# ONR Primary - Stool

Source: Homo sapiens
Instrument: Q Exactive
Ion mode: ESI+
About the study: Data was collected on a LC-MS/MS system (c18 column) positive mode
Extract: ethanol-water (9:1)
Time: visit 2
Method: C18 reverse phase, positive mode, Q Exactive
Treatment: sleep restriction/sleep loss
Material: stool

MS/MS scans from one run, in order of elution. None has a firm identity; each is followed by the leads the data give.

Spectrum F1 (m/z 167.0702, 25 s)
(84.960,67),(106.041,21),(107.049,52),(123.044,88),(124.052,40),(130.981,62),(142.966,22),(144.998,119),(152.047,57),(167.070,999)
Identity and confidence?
Composition C9H11O3+; not identified further.

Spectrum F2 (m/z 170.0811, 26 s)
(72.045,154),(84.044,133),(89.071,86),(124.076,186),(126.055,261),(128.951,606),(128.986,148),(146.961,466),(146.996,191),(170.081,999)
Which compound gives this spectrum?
Composition C8H12NO3+; not identified further. This scan alone may not settle the call.

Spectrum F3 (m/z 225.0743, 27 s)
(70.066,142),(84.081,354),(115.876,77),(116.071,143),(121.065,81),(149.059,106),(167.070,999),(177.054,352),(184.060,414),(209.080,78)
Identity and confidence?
Fragments with one fitting formula: 121.065 C8H9O+, 116.071 C5H10NO2+, 70.066 C4H8N+.

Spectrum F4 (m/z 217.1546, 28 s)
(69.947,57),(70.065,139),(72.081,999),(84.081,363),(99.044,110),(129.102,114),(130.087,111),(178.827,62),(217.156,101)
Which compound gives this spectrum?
Ion C10H21N2O3+, likely [M+H]+ of C10H20N2O3; structure open. (p = 0.84).
Candidates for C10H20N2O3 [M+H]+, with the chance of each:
Valylvaline, CC(C)C(N)C(=O)NC(C(=O)O)C(C)C, p=24%
not listed, p=76%
Peak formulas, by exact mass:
70.065: C4H8N+ (loss of C6H13NO3)
72.081: C4H10N+ (loss of C6H11NO3)
84.081: C5H10N+ (loss of C5H11NO3)
99.044: C5H7O2+ (loss of C5H14N2O)
129.102: C6H13N2O+ (loss of C4H8O2)
130.087: C6H12NO2+ (loss of C4H9NO)
217.156: precursor

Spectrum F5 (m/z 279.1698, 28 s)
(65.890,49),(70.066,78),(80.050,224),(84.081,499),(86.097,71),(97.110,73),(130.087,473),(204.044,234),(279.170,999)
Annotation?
Ion C15H23N2O3+, likely [M]+ of C15H23N2O3; structure open. Class: Carboxylic acids and derivatives. (p = 0.77).
Candidates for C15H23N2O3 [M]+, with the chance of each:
CCCC(=O)NC(CCCC[n+]1ccccc1)C(=O)O (in silico), p=21%
not listed, p=79%
Peak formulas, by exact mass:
70.066: C4H8N+
80.050: C5H6N+ (loss of C10H17NO3)
84.081: C5H10N+ (loss of C10H13NO3)
86.097: C5H12N+ (loss of C10H11NO3)
130.087: C6H12NO2+ (loss of C9H11NO)
279.170: precursor

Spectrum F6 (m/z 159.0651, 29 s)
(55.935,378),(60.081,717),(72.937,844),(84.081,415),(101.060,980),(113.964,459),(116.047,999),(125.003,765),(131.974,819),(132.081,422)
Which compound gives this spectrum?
Fragments with one fitting formula: 101.060 C5H9O2+.

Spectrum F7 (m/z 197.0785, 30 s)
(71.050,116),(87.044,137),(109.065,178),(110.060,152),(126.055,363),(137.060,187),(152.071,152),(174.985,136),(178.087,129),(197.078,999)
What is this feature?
Fragments with one fitting formula: 152.071 C8H10NO2+, 126.055 C6H8NO2+, 87.044 C4H7O2+, 71.050 C4H7O+.

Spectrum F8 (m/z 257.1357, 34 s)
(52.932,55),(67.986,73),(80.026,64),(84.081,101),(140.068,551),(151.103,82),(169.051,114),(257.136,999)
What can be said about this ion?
Fragments with one fitting formula: 84.081 C5H10N+. Commonly read as 84.081 (lysine or pipecolate immonium), though other structures fit.

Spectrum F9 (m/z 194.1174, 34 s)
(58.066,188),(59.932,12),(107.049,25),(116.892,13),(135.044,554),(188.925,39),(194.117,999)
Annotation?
[M]+ of C11H16NO2; a weak lead is (4-carboxyphenyl)methyl-trimethylazanium, C[N+](C)(C)Cc1ccc(C(=O)O)cc1 or something close to it. (p = 0.52).
Candidates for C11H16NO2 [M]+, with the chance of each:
(4-carboxyphenyl)methyl-trimethylazanium, C[N+](C)(C)Cc1ccc(C(=O)O)cc1, p=35%
(3-carboxyphenyl)methyl-trimethylazanium, C[N+](C)(C)Cc1cccc(C(=O)O)c1, p=6%
not listed, p=59%
Peak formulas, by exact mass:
58.066: C3H8N+ (loss of C8H8O2)
107.049: C7H7O+ (loss of C4H9NO)
135.044: C8H7O2+ (loss of C3H9N)
194.117: precursor

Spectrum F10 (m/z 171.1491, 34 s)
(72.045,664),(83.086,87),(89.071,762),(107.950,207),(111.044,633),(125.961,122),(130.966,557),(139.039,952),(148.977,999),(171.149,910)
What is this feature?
Composition C9H19N2O+; not identified further. Some main peaks are unassigned, so the spectrum may be mixed.

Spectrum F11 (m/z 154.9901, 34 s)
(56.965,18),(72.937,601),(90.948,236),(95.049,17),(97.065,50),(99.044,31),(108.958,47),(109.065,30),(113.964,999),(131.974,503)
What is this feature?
Likely inorganic or metal-containing ion. (p = 0.80)

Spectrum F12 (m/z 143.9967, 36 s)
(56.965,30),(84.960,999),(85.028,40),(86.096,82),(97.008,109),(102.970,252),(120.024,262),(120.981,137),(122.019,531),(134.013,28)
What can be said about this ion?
Likely inorganic or metal-containing ion. This scan alone may not settle the call. (p = 0.78)

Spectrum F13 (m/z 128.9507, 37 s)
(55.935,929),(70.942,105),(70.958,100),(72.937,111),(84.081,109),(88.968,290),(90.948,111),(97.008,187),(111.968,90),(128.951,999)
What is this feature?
Likely inorganic or metal-containing ion. (p = 0.80)

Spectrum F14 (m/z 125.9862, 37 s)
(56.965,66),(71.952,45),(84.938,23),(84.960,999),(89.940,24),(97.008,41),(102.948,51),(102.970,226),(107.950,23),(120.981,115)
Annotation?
Likely inorganic or metal-containing ion. (p = 0.80)

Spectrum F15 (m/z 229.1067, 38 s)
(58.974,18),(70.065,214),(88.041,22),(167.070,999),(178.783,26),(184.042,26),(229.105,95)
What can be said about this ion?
Fragments with one fitting formula: 167.070 C9H11O3+, 70.065 C4H8N+. Commonly read as 70.065 (proline immonium), though other structures fit.

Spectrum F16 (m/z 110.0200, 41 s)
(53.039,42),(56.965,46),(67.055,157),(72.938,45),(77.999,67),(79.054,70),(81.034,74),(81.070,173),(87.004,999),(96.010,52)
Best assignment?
Likely magnesium adduct ion: MgC2H4N3O+. This scan alone may not settle the call. (p = 0.90)

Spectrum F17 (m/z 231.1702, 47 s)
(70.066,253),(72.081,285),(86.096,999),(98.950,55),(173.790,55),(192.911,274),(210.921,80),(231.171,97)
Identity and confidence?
Ion C11H23N2O3+, likely [M+H]+ of C11H22N2O3; structure open. Class: Carboxylic acids and derivatives. (p = 0.95).
Candidates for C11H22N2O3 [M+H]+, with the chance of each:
Valylleucine, CC(C)CC(NC(=O)C(N)C(C)C)C(=O)O, p=18%
ValylIsoleucine, CCC(C)C(NC(=O)C(N)C(C)C)C(=O)O, p=8%
not listed, p=74%
Peak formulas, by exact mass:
70.066: C4H8N+ (loss of C7H15NO3)
72.081: C4H10N+ (loss of C7H13NO3)
86.096: C5H12N+ (loss of C6H11NO3)
231.171: precursor

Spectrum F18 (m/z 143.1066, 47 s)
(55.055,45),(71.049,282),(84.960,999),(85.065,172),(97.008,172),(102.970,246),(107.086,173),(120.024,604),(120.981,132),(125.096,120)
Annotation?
Composition C8H15O2+; not identified further. Some main peaks are unassigned, so the spectrum may be mixed.

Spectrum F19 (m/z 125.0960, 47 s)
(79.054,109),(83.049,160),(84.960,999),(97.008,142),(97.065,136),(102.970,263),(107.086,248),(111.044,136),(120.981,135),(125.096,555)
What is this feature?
Ion formula probably C8H13O+. Some main peaks are unassigned, so the spectrum may be mixed.

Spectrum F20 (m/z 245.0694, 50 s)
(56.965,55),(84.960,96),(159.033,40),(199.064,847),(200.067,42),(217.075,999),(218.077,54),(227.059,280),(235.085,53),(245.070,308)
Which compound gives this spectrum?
Likely metal adduct ion. (p = 0.85)

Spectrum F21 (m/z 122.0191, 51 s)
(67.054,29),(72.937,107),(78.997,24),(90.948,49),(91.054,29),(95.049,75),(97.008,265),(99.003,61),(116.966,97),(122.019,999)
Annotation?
Likely inorganic or metal-containing ion. This scan alone may not settle the call. (p = 0.78)

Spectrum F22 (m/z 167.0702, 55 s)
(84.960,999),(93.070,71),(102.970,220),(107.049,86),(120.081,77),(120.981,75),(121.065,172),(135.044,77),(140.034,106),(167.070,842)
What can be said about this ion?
Composition C9H11O3+; not identified further. Some main peaks are unassigned, so the spectrum may be mixed.

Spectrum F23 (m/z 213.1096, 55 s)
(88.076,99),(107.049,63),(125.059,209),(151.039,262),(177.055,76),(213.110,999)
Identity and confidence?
Fragments with one fitting formula: 88.076 C4H10NO+.

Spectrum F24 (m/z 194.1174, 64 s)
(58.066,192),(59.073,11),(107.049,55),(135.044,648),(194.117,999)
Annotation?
Ion C11H16NO2+, likely [M]+ of C11H16NO2; structure open. (p = 0.88).
Candidates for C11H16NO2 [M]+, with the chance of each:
(4-carboxyphenyl)methyl-trimethylazanium, C[N+](C)(C)Cc1ccc(C(=O)O)cc1, p=54%
(3-carboxyphenyl)methyl-trimethylazanium, C[N+](C)(C)Cc1cccc(C(=O)O)c1, p=6%
not listed, p=40%
Peak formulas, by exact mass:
58.066: C3H8N+ (loss of C8H8O2)
107.049: C7H7O+ (loss of C4H9NO)
135.044: C8H7O2+ (loss of C3H9N)
194.117: precursor

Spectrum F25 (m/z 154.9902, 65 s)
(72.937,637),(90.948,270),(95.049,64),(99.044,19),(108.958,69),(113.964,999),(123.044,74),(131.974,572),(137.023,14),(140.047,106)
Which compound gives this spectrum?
Likely inorganic or metal-containing ion. (p = 0.80)

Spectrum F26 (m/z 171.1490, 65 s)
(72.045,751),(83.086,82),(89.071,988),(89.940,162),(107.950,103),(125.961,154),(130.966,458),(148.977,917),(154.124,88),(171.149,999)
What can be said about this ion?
Tentatively 3-Cyclohexyl-1,1-dimethylurea, CN(C)C(=O)NC1CCCCC1 (C9H18N2O, [M+H]+).

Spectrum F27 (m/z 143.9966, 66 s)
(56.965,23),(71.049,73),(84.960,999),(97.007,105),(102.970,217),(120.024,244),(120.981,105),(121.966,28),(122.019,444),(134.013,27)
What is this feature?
Likely inorganic or metal-containing ion. This scan alone may not settle the call. (p = 0.78)

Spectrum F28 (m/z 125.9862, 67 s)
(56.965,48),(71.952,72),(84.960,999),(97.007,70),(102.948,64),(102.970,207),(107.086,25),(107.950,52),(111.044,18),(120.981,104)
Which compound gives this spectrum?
Likely calcium adduct ion: CaC3H4NO2+. (p = 0.65)

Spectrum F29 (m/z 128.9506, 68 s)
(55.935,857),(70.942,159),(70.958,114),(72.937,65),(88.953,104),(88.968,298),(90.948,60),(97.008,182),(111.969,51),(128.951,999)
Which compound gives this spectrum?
Likely inorganic or metal-containing ion. (p = 0.80)

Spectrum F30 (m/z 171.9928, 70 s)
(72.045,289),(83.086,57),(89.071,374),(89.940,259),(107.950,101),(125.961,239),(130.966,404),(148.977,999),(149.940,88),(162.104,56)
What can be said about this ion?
Likely inorganic or metal-containing ion. (p = 0.80)
